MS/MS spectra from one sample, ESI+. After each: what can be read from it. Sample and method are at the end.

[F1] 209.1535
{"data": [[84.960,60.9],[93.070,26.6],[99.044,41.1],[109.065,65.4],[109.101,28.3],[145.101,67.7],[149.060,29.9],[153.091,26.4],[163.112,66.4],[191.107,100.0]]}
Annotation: Ion C13H21O2+, likely [M+H]+ of C13H20O2; structure open. Elutes at 2.5 min.
Annotated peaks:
  163.112 = C11H15O+ (loss of C2H6O)
  153.091 = C9H13O2+ (loss of C4H8)
  145.101 = C11H13+ (loss of C2H8O2)
  109.101 = C8H13+ (loss of C5H8O2)
  109.065 = C7H9O+ (loss of C6H12O)
  99.044 = C5H7O2+ (loss of C8H14)
  93.070 = C7H9+ (loss of C6H12O2)

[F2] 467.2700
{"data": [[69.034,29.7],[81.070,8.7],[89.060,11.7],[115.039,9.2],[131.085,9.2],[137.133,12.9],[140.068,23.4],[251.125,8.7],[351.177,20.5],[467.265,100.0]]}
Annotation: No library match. Formula: undetermined. Low-mass fragments fit 137.133 C10H17+, 131.085 C10H11+, 115.039 C5H7O3+, 89.060 C4H9O2+, 81.070 C6H9+, 69.034 C4H5O+. Often a marker: 89.060 (polyethylene glycol unit); isomers are possible. Elutes at 2.5 min.

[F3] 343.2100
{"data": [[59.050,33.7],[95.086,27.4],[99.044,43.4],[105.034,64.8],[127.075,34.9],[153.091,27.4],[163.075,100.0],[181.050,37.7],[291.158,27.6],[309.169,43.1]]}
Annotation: Ion formula probably C18H31O6+. Elutes at 2.5 min.
Possible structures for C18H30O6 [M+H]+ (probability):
  14% 2,3,4,5-tetrakis(prop-2-enoxy)hexane-1,6-diol, C=CCOC(CO)C(OCC=C)C(OCC=C)C(CO)OCC=C
  86% none of these
Annotated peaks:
  309.169 = C17H25O5+ (loss of CH6O)
  291.158 = C17H23O4+ (loss of CH8O2)
  181.050 = C9H9O4+ (loss of C9H22O2)
  163.075 = C10H11O2+ (loss of C8H20O4)
  153.091 = C9H13O2+ (loss of C9H18O4)
  127.075 = C7H11O2+
  105.034 = C7H5O+
  99.044 = C5H7O2+
  95.086 = C7H11+
  59.050 = C3H7O+

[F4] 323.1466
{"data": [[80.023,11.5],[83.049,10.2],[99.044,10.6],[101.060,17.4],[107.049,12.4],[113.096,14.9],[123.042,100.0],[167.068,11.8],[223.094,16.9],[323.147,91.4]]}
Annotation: Ion C15H24NaO6+, likely [M+Na]+ of C15H24O6; structure open. Elutes at 2.3 min.
Annotated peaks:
  323.147 = C15H24NaO6+ precursor
  223.094 = C10H16NaO4+ (loss of C5H8O2)
  167.068 = C7H12NaO3+ (loss of C8H12O3)
  123.042 = C5H8NaO2+
  113.096 = C7H13O+
  107.049 = C7H7O+
  101.060 = C5H9O2+
  99.044 = C5H7O2+
  83.049 = C5H7O+

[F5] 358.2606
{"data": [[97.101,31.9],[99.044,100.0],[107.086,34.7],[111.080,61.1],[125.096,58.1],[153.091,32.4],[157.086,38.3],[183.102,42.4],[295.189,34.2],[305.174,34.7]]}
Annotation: Ion formula probably C19H36NO5+. A better scan would help confirm this. Elutes at 2.6 min.
Annotated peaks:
  295.189 = C17H27O4+ (loss of C2H9NO)
  183.102 = C10H15O3+ (loss of C9H21NO2)
  157.086 = C8H13O3+
  153.091 = C9H13O2+
  125.096 = C8H13O+
  111.080 = C7H11O+
  107.086 = C8H11+
  99.044 = C5H7O2+
  97.101 = C7H13+

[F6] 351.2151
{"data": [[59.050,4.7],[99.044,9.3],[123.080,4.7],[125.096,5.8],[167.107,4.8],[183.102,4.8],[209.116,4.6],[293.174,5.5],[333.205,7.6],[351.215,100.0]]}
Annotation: Ion formula C20H31O5+; adduct and structure open. A better scan would help confirm this. Elutes at 2.3 min.
Annotated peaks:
  351.215 = C20H31O5+ precursor
  333.205 = C20H29O4+ (loss of H2O)
  293.174 = C17H25O4+ (loss of C3H6O)
  209.116 = C12H17O3+ (loss of C8H14O2)
  183.102 = C10H15O3+ (loss of C10H16O2)
  167.107 = C10H15O2+ (loss of C10H16O3)
  125.096 = C8H13O+
  123.080 = C8H11O+
  99.044 = C5H7O2+
  59.050 = C3H7O+

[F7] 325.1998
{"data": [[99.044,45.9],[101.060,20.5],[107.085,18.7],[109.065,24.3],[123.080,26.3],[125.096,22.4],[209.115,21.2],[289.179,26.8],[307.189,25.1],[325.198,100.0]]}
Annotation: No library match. Formula: undetermined. Mass differences fit H2O to 307.189, 2 H2O to 289.179. Low-mass fragments fit 107.085 C8H11+. Elutes at 2.6 min.

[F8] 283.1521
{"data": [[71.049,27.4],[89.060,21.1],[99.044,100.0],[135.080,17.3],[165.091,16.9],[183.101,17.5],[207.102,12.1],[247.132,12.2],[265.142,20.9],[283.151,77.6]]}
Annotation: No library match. Formula candidates: C15H23O5+ (100% of fragment height). Under C15H23O5+: assigned ions: 265.142 C15H21O4+, 247.132 C15H19O3+, 207.102 C12H15O3+, 183.101 C10H15O3+, 165.091 C10H13O2+, 135.080 C9H11O+, 99.044 C5H7O2+, 89.060 C4H9O2+, 71.049 C4H7O+. Mass differences fit H2O to 265.142, 2 H2O to 247.132. Elutes at 2.3 min.

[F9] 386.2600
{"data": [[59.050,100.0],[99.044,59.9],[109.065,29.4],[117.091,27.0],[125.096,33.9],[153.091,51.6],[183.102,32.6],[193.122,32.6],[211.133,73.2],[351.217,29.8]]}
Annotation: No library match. Formula: undetermined. Low-mass fragments fit 59.050 C3H7O+. Elutes at 2.6 min.

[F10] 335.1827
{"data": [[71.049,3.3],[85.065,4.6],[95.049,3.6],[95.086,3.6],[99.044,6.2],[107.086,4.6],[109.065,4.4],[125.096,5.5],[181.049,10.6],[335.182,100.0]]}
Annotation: Ion C17H28NaO5+, likely [M+Na]+ of C17H28O5; structure open. A better scan would help confirm this. Elutes at 2.5 min.
Annotated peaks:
  335.182 = C17H28NaO5+ precursor
  181.049 = C9H9O4+ (loss of C8H19NaO)
  125.096 = C8H13O+
  109.065 = C7H9O+
  107.086 = C8H11+
  99.044 = C5H7O2+
  95.086 = C7H11+
  95.049 = C6H7O+
  85.065 = C5H9O+
  71.049 = C4H7O+

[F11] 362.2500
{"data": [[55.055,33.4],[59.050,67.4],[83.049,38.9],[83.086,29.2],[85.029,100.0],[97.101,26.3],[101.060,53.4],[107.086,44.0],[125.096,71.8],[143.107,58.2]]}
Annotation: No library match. Formula: undetermined. Low-mass fragments fit 107.086 C8H11+, 97.101 C7H13+, 85.029 C4H5O2+, 83.086 C6H11+, 59.050 C3H7O+, 55.055 C4H7+. Elutes at 2.7 min.

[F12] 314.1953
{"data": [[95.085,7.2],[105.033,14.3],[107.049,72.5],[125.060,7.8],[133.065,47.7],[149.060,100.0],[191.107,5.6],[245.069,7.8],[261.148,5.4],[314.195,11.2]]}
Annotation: Ion C16H28NO5+, likely [M+NH4]+ of C16H24O5; structure open. Elutes at 2.3 min.
Annotated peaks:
  314.195 = C16H28NO5+ precursor
  261.148 = C16H21O3+ (loss of 2 H2O + NH3)
  149.060 = C9H9O2+ (loss of C7H19NO3)
  133.065 = C9H9O+ (loss of C7H19NO4)
  125.060 = C7H9O2+ (loss of C9H19NO3)
  107.049 = C7H7O+
  105.033 = C7H5O+
  95.085 = C7H11+

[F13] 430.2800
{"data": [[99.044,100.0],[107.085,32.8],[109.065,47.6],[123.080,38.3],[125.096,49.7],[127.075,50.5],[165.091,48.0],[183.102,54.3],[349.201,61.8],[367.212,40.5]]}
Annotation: Ion formula C22H40NO7+; adduct and structure open. A better scan would help confirm this. Elutes at 2.6 min.
Annotated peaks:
  367.212 = C20H31O6+ (loss of C2H9NO)
  349.201 = C20H29O5+ (loss of C2H11NO2)
  183.102 = C10H15O3+
  165.091 = C10H13O2+
  127.075 = C7H11O2+
  125.096 = C8H13O+
  123.080 = C8H11O+
  109.065 = C7H9O+
  107.085 = C8H11+
  99.044 = C5H7O2+

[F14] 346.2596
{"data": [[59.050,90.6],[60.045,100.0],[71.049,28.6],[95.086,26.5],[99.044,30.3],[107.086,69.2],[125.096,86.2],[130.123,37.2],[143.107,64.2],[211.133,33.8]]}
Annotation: Ion formula probably C18H36NO5+. Elutes at 2.5 min.
Annotated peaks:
  143.107 = C8H15O2+
  125.096 = C8H13O+
  107.086 = C8H11+
  99.044 = C5H7O2+
  95.086 = C7H11+
  71.049 = C4H7O+
  59.050 = C3H7O+

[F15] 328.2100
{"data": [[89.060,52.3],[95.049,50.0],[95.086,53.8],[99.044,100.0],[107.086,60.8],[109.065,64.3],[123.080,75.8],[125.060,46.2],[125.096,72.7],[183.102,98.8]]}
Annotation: Ion formula probably C17H30NO5+. A better scan would help confirm this. Elutes at 2.3 min.
Annotated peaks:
  183.102 = C10H15O3+ (loss of C7H15NO2)
  125.096 = C8H13O+
  125.060 = C7H9O2+
  123.080 = C8H11O+
  109.065 = C7H9O+
  107.086 = C8H11+
  99.044 = C5H7O2+
  95.086 = C7H11+
  95.049 = C6H7O+

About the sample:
Organism or sample type: Homo sapiens
Acquired on: Q Exactive
Run details: time: day 0; method: C18 reverse phase, positive ESI, Q Exactive; extract: ethanol-water (9:1); material: oral cavity swab
